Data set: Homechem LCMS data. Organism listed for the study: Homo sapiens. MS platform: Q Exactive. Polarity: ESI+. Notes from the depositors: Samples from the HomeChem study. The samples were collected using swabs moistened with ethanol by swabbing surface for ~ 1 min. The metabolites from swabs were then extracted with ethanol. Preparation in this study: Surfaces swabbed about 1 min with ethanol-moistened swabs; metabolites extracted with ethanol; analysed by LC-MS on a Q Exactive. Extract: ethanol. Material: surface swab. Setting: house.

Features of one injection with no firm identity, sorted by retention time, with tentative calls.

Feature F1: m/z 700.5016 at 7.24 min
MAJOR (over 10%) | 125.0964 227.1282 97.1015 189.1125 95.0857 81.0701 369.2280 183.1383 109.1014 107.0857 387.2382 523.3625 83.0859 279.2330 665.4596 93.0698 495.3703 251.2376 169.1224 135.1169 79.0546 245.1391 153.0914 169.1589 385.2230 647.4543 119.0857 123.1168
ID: Tentative composition C38H70NO10+.
Annotated peaks: m/z 647.4543 C38H63O8+ (loss of 2 H2O + NH3) | m/z 523.3625 C30H51O7+ (loss of C8H19NO3) | m/z 495.3703 C29H51O6+ | m/z 387.2382 C20H35O7+ | m/z 385.2230 C20H33O7+ | m/z 369.2280 C20H33O6+ | m/z 279.2330 C18H31O2+ | m/z 251.2376 C17H31O+ | m/z 245.1391 C12H21O5+ | m/z 227.1282 C12H19O4+ | m/z 189.1125 C9H17O4+ | m/z 183.1383 C11H19O2+ | m/z 169.1589 C11H21O+ | m/z 169.1224 C10H17O2+ | m/z 153.0914 C9H13O2+ | m/z 135.1169 C10H15+ | m/z 123.1168 C9H15+ | m/z 119.0857 C9H11+ | m/z 109.1014 C8H13+ | m/z 107.0857 C8H11+ | m/z 97.1015 C7H13+ | m/z 95.0857 C7H11+ | m/z 93.0698 C7H9+ | m/z 83.0859 C6H11+ | m/z 81.0701 C6H9+ | m/z 79.0546 C6H7+

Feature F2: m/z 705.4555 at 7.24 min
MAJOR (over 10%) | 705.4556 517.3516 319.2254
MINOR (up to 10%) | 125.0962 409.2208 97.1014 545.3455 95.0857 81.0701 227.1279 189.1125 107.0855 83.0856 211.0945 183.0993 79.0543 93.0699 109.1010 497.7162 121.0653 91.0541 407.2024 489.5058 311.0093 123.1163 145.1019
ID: Tentative composition C38H66NaO10+. (p = 0.59).
Annotated peaks: m/z 705.4556 C38H66NaO10+ (precursor) | m/z 545.3455 C30H50NaO7+ (loss of C8H16O3) | m/z 489.5058 C34H65O+ | m/z 409.2208 C20H34NaO7+ | m/z 319.2254 C18H32NaO3+ | m/z 227.1279 C12H19O4+ | m/z 211.0945 C9H16NaO4+ | m/z 189.1125 C9H17O4+ | m/z 183.0993 C8H16NaO3+ | m/z 145.1019 C11H13+ | m/z 123.1163 C9H15+ | m/z 121.0653 C8H9O+ | m/z 109.1010 C8H13+ | m/z 107.0855 C8H11+ | m/z 97.1014 C7H13+ | m/z 95.0857 C7H11+ | m/z 93.0699 C7H9+ | m/z 91.0541 C7H7+ | m/z 83.0856 C6H11+ | m/z 81.0701 C6H9+ | m/z 79.0543 C6H7+

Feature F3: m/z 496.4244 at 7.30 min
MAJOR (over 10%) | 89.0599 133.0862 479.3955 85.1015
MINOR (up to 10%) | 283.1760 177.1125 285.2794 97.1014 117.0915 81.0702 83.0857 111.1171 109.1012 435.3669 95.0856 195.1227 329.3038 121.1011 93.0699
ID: Low-mass fragments fit 89.0599 C4H9O2+, 85.1015 C6H13+. Possible markers: 89.0599 (polyethylene glycol unit). Formula: undetermined. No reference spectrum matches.

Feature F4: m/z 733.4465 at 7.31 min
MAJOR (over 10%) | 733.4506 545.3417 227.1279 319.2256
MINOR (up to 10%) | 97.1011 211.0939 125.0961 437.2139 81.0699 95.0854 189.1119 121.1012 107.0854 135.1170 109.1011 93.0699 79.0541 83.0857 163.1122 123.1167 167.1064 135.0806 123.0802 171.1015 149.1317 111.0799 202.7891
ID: Low-mass fragments fit 163.1122 C11H15O+, 135.1170 C10H15+, 123.1167 C9H15+, 109.1011 C8H13+, 107.0854 C8H11+, 97.1011 C7H13+, 95.0854 C7H11+, 93.0699 C7H9+, 83.0857 C6H11+, 81.0699 C6H9+, 79.0541 C6H7+. Formula: undetermined. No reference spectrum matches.

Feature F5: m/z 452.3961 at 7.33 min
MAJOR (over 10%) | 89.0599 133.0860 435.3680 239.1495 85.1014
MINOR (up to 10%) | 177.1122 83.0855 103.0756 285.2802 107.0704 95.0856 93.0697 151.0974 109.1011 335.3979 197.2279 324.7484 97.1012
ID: Tentatively CCCCCCCCCCCCCCOCCOCCOCCOCCOCCO or a related isomer (C24H50O6, [M+NH4]+). (p = 0.53).
Annotated peaks: m/z 435.3680 C24H51O6+ (loss of NH3) | m/z 239.1495 C10H23O6+ | m/z 85.1014 C6H13+ | m/z 83.0855 C6H11+
Possible structures for C24H50O6 [M+NH4]+ (probability): CCCCCCCCCCCCCCOCCOCCOCCOCCOCCO 0.53 | none of these 0.47

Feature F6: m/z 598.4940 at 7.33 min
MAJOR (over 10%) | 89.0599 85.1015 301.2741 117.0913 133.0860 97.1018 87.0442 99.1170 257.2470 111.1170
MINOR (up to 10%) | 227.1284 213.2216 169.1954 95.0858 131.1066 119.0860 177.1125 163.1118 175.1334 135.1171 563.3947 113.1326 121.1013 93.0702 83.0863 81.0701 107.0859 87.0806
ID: Low-mass fragments fit 169.1954 C12H25+, 163.1118 C11H15O+, 135.1171 C10H15+, 119.0860 C9H11+, 117.0913 C6H13O2+, 113.1326 C8H17+, 111.1170 C8H15+, 99.1170 C7H15+, 97.1018 C7H13+, 95.0858 C7H11+, 93.0702 C7H9+, 89.0599 C4H9O2+, 87.0442 C4H7O2+, 85.1015 C6H13+, 83.0863 C6H11+, 81.0701 C6H9+. Possible markers: 89.0599 (polyethylene glycol unit). Formula: undetermined. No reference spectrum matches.

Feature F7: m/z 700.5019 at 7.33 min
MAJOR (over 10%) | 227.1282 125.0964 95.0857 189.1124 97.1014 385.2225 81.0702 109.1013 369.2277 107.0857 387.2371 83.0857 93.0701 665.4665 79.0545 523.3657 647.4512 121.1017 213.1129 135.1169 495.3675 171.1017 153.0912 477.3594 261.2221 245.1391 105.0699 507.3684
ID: Tentative composition C38H70NO10+.
Annotated peaks: m/z 647.4512 C38H63O8+ (loss of 2 H2O + NH3) | m/z 523.3657 C30H51O7+ (loss of C8H19NO3) | m/z 507.3684 C30H51O6+ (loss of C8H19NO4) | m/z 495.3675 C29H51O6+ | m/z 477.3594 C29H49O5+ | m/z 387.2371 C20H35O7+ | m/z 385.2225 C20H33O7+ | m/z 369.2277 C20H33O6+ | m/z 261.2221 C18H29O+ | m/z 245.1391 C12H21O5+ | m/z 227.1282 C12H19O4+ | m/z 213.1129 C11H17O4+ | m/z 189.1124 C9H17O4+ | m/z 171.1017 C9H15O3+ | m/z 153.0912 C9H13O2+ | m/z 135.1169 C10H15+ | m/z 109.1013 C8H13+ | m/z 107.0857 C8H11+ | m/z 105.0699 C8H9+ | m/z 97.1014 C7H13+ | m/z 95.0857 C7H11+ | m/z 93.0701 C7H9+ | m/z 83.0857 C6H11+ | m/z 81.0702 C6H9+ | m/z 79.0545 C6H7+

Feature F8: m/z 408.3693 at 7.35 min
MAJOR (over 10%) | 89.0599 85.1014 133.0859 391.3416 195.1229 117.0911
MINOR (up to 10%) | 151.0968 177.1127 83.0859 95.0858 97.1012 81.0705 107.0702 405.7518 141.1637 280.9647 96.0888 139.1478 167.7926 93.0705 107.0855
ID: Tentatively 2-[2-[2-(2-tetradecoxyethoxy)ethoxy]ethoxy]ethanol, CCCCCCCCCCCCCCOCCOCCOCCOCCO or a related isomer (C22H46O5, [M+NH4]+). (p = 0.67).
Annotated peaks: m/z 391.3416 C22H47O5+ (loss of NH3) | m/z 195.1229 C8H19O5+ | m/z 151.0968 C6H15O4+ | m/z 141.1637 C10H21+ | m/z 117.0911 C6H13O2+ | m/z 107.0702 C4H11O3+ | m/z 97.1012 C7H13+ | m/z 95.0858 C7H11+ | m/z 85.1014 C6H13+ | m/z 83.0859 C6H11+ | m/z 81.0705 C6H9+
Possible structures for C22H46O5 [M+NH4]+ (probability): 2-[2-[2-(2-tetradecoxyethoxy)ethoxy]ethoxy]ethanol, CCCCCCCCCCCCCCOCCOCCOCCOCCO 0.67 | none of these 0.33

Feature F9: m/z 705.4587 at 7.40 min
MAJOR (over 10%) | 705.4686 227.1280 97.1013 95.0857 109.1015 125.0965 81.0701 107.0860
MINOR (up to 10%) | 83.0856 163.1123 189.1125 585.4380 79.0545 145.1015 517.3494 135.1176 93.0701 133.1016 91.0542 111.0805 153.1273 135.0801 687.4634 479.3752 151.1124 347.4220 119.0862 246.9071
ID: Candidate ion formulas, none certain: C40H65O10+, score 0.79. The first would be C40H64O10 as [M+H]+. Under C40H65O10+: fragment formulas: 585.4380 C33H61O8+, 479.3752 C29H51O5+, 227.1280 C12H19O4+, 189.1125 C9H17O4+, 163.1123 C11H15O+, 153.1273 C10H17O+, 151.1124 C10H15O+, 145.1015 C11H13+, 135.1176 C10H15+, 119.0862 C9H11+, 111.0805 C7H11O+, 109.1015 C8H13+, 107.0860 C8H11+, 97.1013 C7H13+, 95.0857 C7H11+, 93.0701 C7H9+, 91.0542 C7H7+, 83.0856 C6H11+, 81.0701 C6H9+, 79.0545 C6H7+. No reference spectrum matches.

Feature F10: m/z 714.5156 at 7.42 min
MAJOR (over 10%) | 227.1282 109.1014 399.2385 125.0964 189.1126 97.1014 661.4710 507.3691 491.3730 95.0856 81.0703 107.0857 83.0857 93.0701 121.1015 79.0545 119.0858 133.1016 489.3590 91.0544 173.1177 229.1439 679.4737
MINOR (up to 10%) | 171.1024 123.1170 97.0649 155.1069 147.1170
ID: Tentative composition C39H72NO10+.
Annotated peaks: m/z 661.4710 C39H65O8+ (loss of 2 H2O + NH3) | m/z 507.3691 C30H51O6+ | m/z 491.3730 C30H51O5+ | m/z 399.2385 C21H35O7+ | m/z 229.1439 C12H21O4+ | m/z 227.1282 C12H19O4+ | m/z 189.1126 C9H17O4+ | m/z 173.1177 C9H17O3+ | m/z 171.1024 C9H15O3+ | m/z 155.1069 C9H15O2+ | m/z 147.1170 C11H15+ | m/z 123.1170 C9H15+ | m/z 119.0858 C9H11+ | m/z 109.1014 C8H13+ | m/z 107.0857 C8H11+ | m/z 97.1014 C7H13+ | m/z 97.0649 C6H9O+ | m/z 95.0856 C7H11+ | m/z 93.0701 C7H9+ | m/z 91.0544 C7H7+ | m/z 83.0857 C6H11+ | m/z 81.0703 C6H9+ | m/z 79.0545 C6H7+

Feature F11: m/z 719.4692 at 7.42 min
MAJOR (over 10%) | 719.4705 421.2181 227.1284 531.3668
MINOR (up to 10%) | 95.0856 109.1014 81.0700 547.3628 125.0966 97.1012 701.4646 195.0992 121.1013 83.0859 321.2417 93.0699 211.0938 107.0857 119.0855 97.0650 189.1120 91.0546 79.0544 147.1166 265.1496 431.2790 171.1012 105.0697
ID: The ion is C39H68NaO10+. This ion alone may not settle the call. (p = 0.91).
Annotated peaks: m/z 719.4705 C39H68NaO10+ (precursor) | m/z 227.1284 C12H19O4+ | m/z 211.0938 C9H16NaO4+ | m/z 195.0992 C9H16NaO3+ | m/z 189.1120 C9H17O4+ | m/z 171.1012 C9H15O3+ | m/z 147.1166 C11H15+ | m/z 119.0855 C9H11+ | m/z 109.1014 C8H13+ | m/z 107.0857 C8H11+ | m/z 105.0697 C8H9+ | m/z 97.1012 C7H13+ | m/z 97.0650 C6H9O+ | m/z 95.0856 C7H11+ | m/z 93.0699 C7H9+ | m/z 91.0546 C7H7+ | m/z 83.0859 C6H11+ | m/z 81.0700 C6H9+ | m/z 79.0544 C6H7+

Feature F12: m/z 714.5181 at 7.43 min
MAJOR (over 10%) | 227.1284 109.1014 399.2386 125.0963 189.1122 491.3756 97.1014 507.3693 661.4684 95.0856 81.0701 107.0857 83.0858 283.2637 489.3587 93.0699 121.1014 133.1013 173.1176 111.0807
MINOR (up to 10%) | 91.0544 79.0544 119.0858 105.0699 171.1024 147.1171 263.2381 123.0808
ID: Tentative composition C39H72NO10+.
Annotated peaks: m/z 661.4684 C39H65O8+ (loss of 2 H2O + NH3) | m/z 507.3693 C30H51O6+ | m/z 491.3756 C30H51O5+ | m/z 399.2386 C21H35O7+ | m/z 283.2637 C18H35O2+ | m/z 263.2381 C18H31O+ | m/z 227.1284 C12H19O4+ | m/z 189.1122 C9H17O4+ | m/z 173.1176 C9H17O3+ | m/z 171.1024 C9H15O3+ | m/z 147.1171 C11H15+ | m/z 119.0858 C9H11+ | m/z 111.0807 C7H11O+ | m/z 109.1014 C8H13+ | m/z 107.0857 C8H11+ | m/z 105.0699 C8H9+ | m/z 97.1014 C7H13+ | m/z 95.0856 C7H11+ | m/z 93.0699 C7H9+ | m/z 91.0544 C7H7+ | m/z 83.0858 C6H11+ | m/z 81.0701 C6H9+ | m/z 79.0544 C6H7+

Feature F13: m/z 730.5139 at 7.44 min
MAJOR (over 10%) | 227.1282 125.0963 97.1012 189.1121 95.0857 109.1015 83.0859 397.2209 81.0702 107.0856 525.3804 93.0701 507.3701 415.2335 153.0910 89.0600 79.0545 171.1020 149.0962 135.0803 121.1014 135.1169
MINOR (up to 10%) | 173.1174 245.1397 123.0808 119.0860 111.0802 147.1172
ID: Tentative composition C39H72NO11+.
Annotated peaks: m/z 525.3804 C30H53O7+ | m/z 507.3701 C30H51O6+ | m/z 415.2335 C21H35O8+ | m/z 245.1397 C12H21O5+ | m/z 227.1282 C12H19O4+ | m/z 189.1121 C9H17O4+ | m/z 173.1174 C9H17O3+ | m/z 171.1020 C9H15O3+ | m/z 153.0910 C9H13O2+ | m/z 149.0962 C10H13O+ | m/z 147.1172 C11H15+ | m/z 135.1169 C10H15+ | m/z 119.0860 C9H11+ | m/z 111.0802 C7H11O+ | m/z 109.1015 C8H13+ | m/z 107.0856 C8H11+ | m/z 97.1012 C7H13+ | m/z 95.0857 C7H11+ | m/z 93.0701 C7H9+ | m/z 83.0859 C6H11+ | m/z 81.0702 C6H9+ | m/z 79.0545 C6H7+

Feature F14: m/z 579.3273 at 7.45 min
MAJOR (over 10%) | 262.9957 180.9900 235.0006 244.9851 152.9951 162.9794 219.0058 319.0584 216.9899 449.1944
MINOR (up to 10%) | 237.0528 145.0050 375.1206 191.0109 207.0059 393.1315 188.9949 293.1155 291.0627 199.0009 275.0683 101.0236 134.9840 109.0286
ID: Tentative composition C28H52O10P+. (p = 0.67).
Annotated peaks: m/z 449.1944 C20H34O9P+ (loss of C8H18O) | m/z 393.1315 C16H26O9P+ (loss of C12H26O) | m/z 293.1155 C12H22O6P+ | m/z 262.9957 C8H8O8P+ | m/z 244.9851 C8H6O7P+ | m/z 237.0528 C8H14O6P+ | m/z 235.0006 C7H8O7P+ | m/z 219.0058 C7H8O6P+ | m/z 216.9899 C7H6O6P+ | m/z 207.0059 C6H8O6P+ | m/z 191.0109 C6H8O5P+ | m/z 188.9949 C6H6O5P+ | m/z 180.9900 C4H6O6P+ | m/z 162.9794 C4H4O5P+ | m/z 152.9951 C3H6O5P+ | m/z 145.0050 C5H6O3P+

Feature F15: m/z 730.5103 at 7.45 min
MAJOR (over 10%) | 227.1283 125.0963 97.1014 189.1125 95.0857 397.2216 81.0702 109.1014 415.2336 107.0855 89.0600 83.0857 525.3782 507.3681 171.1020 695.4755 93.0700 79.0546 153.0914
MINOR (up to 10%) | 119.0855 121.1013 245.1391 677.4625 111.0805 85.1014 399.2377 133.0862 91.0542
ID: Tentative composition C39H72NO11+.
Annotated peaks: m/z 695.4755 C39H67O10+ (loss of H2O + NH3) | m/z 677.4625 C39H65O9+ (loss of 2 H2O + NH3) | m/z 525.3782 C30H53O7+ | m/z 507.3681 C30H51O6+ | m/z 415.2336 C21H35O8+ | m/z 399.2377 C21H35O7+ | m/z 397.2216 C21H33O7+ | m/z 245.1391 C12H21O5+ | m/z 227.1283 C12H19O4+ | m/z 189.1125 C9H17O4+ | m/z 171.1020 C9H15O3+ | m/z 153.0914 C9H13O2+ | m/z 119.0855 C9H11+ | m/z 111.0805 C7H11O+ | m/z 109.1014 C8H13+ | m/z 107.0855 C8H11+ | m/z 97.1014 C7H13+ | m/z 95.0857 C7H11+ | m/z 93.0700 C7H9+ | m/z 91.0542 C7H7+ | m/z 85.1014 C6H13+ | m/z 83.0857 C6H11+ | m/z 81.0702 C6H9+ | m/z 79.0546 C6H7+

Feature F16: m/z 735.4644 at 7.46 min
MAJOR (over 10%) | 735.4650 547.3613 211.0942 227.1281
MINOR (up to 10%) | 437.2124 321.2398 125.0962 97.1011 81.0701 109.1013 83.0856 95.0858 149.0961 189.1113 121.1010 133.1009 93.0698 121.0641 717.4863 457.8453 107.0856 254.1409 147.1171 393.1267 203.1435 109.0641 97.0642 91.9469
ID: Tentative composition C39H68NaO11+. (p = 0.51).
Annotated peaks: m/z 735.4650 C39H68NaO11+ (precursor) | m/z 547.3613 C30H52NaO7+ (loss of C9H16O4) | m/z 321.2398 C18H34NaO3+ | m/z 227.1281 C12H19O4+ | m/z 211.0942 C9H16NaO4+ | m/z 203.1435 C14H19O+ | m/z 149.0961 C10H13O+ | m/z 147.1171 C11H15+ | m/z 121.0641 C8H9O+ | m/z 109.1013 C8H13+ | m/z 109.0641 C7H9O+ | m/z 107.0856 C8H11+ | m/z 97.1011 C7H13+ | m/z 97.0642 C6H9O+ | m/z 95.0858 C7H11+ | m/z 93.0698 C7H9+ | m/z 83.0856 C6H11+ | m/z 81.0701 C6H9+

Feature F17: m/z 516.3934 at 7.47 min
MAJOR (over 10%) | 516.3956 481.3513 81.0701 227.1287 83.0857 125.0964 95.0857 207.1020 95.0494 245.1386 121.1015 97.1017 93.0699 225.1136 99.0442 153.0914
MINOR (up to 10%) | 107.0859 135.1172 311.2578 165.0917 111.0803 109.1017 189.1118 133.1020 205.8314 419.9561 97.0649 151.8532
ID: Low-mass fragments fit 165.0917 C10H13O2+, 135.1172 C10H15+, 109.1017 C8H13+, 107.0859 C8H11+, 99.0442 C5H7O2+, 97.1017 C7H13+, 97.0649 C6H9O+, 95.0857 C7H11+, 95.0494 C6H7O+, 93.0699 C7H9+, 83.0857 C6H11+, 81.0701 C6H9+. Formula: undetermined. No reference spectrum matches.

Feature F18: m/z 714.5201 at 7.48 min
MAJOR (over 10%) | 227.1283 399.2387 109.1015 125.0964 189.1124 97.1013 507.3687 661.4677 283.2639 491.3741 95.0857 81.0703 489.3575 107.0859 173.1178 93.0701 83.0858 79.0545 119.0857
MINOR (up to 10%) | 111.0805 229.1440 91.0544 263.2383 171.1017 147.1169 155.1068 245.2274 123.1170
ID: Tentative composition C39H72NO10+.
Annotated peaks: m/z 661.4677 C39H65O8+ (loss of 2 H2O + NH3) | m/z 507.3687 C30H51O6+ | m/z 491.3741 C30H51O5+ | m/z 399.2387 C21H35O7+ | m/z 283.2639 C18H35O2+ | m/z 263.2383 C18H31O+ | m/z 245.2274 C18H29+ | m/z 229.1440 C12H21O4+ | m/z 227.1283 C12H19O4+ | m/z 189.1124 C9H17O4+ | m/z 173.1178 C9H17O3+ | m/z 171.1017 C9H15O3+ | m/z 155.1068 C9H15O2+ | m/z 147.1169 C11H15+ | m/z 123.1170 C9H15+ | m/z 119.0857 C9H11+ | m/z 111.0805 C7H11O+ | m/z 109.1015 C8H13+ | m/z 107.0859 C8H11+ | m/z 97.1013 C7H13+ | m/z 95.0857 C7H11+ | m/z 93.0701 C7H9+ | m/z 91.0544 C7H7+ | m/z 83.0858 C6H11+ | m/z 81.0703 C6H9+ | m/z 79.0545 C6H7+

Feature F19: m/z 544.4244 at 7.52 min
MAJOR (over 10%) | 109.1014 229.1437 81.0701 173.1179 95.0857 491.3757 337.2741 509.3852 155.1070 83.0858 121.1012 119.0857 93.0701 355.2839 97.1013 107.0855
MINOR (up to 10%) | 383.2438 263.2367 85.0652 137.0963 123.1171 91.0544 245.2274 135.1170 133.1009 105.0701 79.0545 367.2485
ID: Tentative composition C30H58NO7+.
Annotated peaks: m/z 509.3852 C30H53O6+ (loss of H2O + NH3) | m/z 491.3757 C30H51O5+ (loss of 2 H2O + NH3) | m/z 355.2839 C21H39O4+ (loss of C9H19NO3) | m/z 337.2741 C21H37O3+ | m/z 263.2367 C18H31O+ | m/z 245.2274 C18H29+ | m/z 229.1437 C12H21O4+ | m/z 173.1179 C9H17O3+ | m/z 155.1070 C9H15O2+ | m/z 137.0963 C9H13O+ | m/z 135.1170 C10H15+ | m/z 123.1171 C9H15+ | m/z 119.0857 C9H11+ | m/z 109.1014 C8H13+ | m/z 107.0855 C8H11+ | m/z 105.0701 C8H9+ | m/z 97.1013 C7H13+ | m/z 95.0857 C7H11+ | m/z 93.0701 C7H9+ | m/z 91.0544 C7H7+ | m/z 85.0652 C5H9O+ | m/z 83.0858 C6H11+ | m/z 81.0701 C6H9+ | m/z 79.0545 C6H7+
